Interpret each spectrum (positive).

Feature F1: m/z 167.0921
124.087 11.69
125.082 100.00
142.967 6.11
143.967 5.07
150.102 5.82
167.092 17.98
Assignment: Ion C7H11N4O+, likely [M+H]+ of C7H10N4O; structure open. RT = 700 s.
Peaks:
- m/z 167.092 C7H11N4O+ precursor
- m/z 125.082 C5H9N4+ loss of C2H2O
- m/z 124.087 C6H10N3+ loss of HNCO

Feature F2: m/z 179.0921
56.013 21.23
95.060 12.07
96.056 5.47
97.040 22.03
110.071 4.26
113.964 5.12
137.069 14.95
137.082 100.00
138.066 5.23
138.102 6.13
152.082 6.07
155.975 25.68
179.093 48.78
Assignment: Best ion formula, uncertain: C8H11N4O+. RT = 701 s.
Peaks:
- m/z 179.093 C8H11N4O+ precursor
- m/z 152.082 C7H10N3O+ loss of HCN
- m/z 138.066 C6H8N3O+ loss of C2H3N
- m/z 137.082 C6H9N4+ loss of C2H2O
- m/z 110.071 C5H8N3+ loss of C3H3NO
- m/z 97.040 C4H5N2O+ loss of C4H6N2
- m/z 96.056 C4H6N3+ loss of C4H5NO
- m/z 95.060 C5H7N2+ loss of C3H4N2O
- m/z 56.013 C2H2NO+ loss of C6H9N3

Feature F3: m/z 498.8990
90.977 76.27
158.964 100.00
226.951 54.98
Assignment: Reads as salt cluster ion (C7H3O10F6Na6+). RT = 704 s

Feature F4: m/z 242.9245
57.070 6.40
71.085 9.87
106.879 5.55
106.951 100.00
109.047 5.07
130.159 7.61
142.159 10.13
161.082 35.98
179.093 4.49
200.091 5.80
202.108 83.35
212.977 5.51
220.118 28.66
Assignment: Reads as salt cluster ion (C3HO4F3Na2K+). A better scan would help confirm this. RT = 707 s

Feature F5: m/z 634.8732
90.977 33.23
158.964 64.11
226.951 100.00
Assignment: Likely inorganic or metal-containing ion. RT = 708 s

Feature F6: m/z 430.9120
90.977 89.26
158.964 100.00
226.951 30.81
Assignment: Reads as salt cluster ion (C6H6O12Na7+). RT = 709 s

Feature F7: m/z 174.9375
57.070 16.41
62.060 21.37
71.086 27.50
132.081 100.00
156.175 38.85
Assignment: No confident formula. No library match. RT = 710 s

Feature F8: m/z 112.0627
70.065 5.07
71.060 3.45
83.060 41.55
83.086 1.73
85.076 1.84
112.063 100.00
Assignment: By mass alone: 83.060 C4H7N2+, 71.060 C3H7N2+, 70.065 C4H8N+. No confident formula. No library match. RT = 710 s

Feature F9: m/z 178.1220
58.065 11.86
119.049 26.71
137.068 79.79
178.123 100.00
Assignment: Ion C11H16NO+, likely [M]+ of C11H16NO; structure open. RT = 711 s

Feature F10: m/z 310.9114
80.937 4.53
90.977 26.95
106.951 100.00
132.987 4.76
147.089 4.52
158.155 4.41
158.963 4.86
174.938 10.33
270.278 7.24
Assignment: Likely inorganic or metal-containing ion. RT = 711 s

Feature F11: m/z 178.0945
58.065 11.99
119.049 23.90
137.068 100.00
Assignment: Best ion formula, uncertain: C7H13N3NaO+. A better scan would help confirm this. RT = 712 s.
Peaks:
- m/z 137.068 C5H10N2NaO+ loss of C2H3N
- m/z 58.065 C3H8N+ loss of C4H5N2NaO

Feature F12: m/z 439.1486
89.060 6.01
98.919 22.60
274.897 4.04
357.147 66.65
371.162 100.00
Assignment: By mass alone: 89.060 C4H9O2+. Formula candidates: C26H24NaO5+ (75% of fragment height); C21H28O8P+ (75% of fragment height). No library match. RT = 712 s

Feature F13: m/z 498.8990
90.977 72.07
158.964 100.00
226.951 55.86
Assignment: Reads as salt cluster ion (C7H3O10F6Na6+). RT = 712 s

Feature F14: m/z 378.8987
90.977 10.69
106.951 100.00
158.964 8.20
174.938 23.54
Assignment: Likely inorganic or metal-containing ion. RT = 713 s

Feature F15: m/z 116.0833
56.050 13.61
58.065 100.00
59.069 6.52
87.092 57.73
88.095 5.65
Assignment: By mass alone: 58.065 C3H8N+, 56.050 C3H6N+. No confident formula. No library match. RT = 714 s

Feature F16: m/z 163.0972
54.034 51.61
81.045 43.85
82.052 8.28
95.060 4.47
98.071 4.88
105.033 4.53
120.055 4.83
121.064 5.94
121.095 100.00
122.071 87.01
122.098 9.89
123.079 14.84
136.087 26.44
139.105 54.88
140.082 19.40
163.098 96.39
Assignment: The ion is C8H11N4+. RT = 714 s.
Peaks:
- m/z 163.098 C8H11N4+ precursor
- m/z 136.087 C7H10N3+ loss of HCN
- m/z 123.079 C6H9N3+•
- m/z 122.071 C6H8N3+ loss of C2H3N
- m/z 120.055 C6H6N3+ loss of C2H5N
- m/z 98.071 C4H8N3+ loss of C4H3N
- m/z 95.060 C5H7N2+ loss of C3H4N2
- m/z 81.045 C4H5N2+ loss of C4H6N2
- m/z 54.034 C3H4N+ loss of C5H7N3

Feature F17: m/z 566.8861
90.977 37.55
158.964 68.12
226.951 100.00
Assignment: Likely inorganic or metal-containing ion. RT = 714 s

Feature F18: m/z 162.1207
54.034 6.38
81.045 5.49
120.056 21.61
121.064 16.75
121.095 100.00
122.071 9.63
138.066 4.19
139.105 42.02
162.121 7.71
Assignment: No confident formula. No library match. RT = 715 s

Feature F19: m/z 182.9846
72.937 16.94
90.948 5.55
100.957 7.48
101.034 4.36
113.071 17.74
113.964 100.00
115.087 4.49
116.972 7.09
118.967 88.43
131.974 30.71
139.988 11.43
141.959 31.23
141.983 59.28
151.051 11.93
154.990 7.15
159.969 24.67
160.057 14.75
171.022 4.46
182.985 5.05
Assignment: Likely inorganic or metal-containing ion. RT = 715 s

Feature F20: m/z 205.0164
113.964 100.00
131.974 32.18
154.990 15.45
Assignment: Likely inorganic or metal-containing ion. RT = 715 s

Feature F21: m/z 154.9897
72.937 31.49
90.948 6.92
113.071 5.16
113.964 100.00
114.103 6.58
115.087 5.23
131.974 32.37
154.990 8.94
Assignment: Likely inorganic or metal-containing ion. RT = 716 s

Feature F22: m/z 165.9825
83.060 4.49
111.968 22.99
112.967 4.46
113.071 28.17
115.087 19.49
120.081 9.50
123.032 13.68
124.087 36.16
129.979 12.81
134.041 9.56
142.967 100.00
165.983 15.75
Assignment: Likely inorganic or metal-containing ion. A better scan would help confirm this. RT = 717 s

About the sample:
Organism: Nasua nasua
Mass spectrometer: Q Exactive
Run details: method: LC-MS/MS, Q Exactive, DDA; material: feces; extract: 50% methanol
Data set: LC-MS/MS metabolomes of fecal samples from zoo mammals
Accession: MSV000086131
